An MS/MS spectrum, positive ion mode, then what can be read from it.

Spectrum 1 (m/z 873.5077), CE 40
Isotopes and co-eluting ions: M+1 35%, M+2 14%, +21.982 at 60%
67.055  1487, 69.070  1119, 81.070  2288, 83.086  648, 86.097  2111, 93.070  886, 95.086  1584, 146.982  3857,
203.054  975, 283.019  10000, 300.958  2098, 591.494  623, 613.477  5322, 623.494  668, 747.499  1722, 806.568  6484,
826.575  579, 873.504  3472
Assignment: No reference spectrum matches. No formula scored well. Low-mass fragments fit 95.086 C7H11+, 93.070 C7H9+, 86.097 C5H12N+, 83.086 C6H11+, 81.070 C6H9+, 69.070 C5H9+, 67.055 C5H7+. Possible markers: 86.097 (leucine or isoleucine immonium). Retention 8.5 min.

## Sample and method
Species: Triticum aestivum
MS platform: Thermo Q Exactive HF-X Orbitrap
Sample metadata: strain: Zhengmai 7698; method: positive polarity, C18; extract: 80% methanol; material: grain; chromatography: Reversed phase; Thermo Hypersil GOLD C18 (100 x 2.1mm, 1.9um); cultivar: ZM7698
Data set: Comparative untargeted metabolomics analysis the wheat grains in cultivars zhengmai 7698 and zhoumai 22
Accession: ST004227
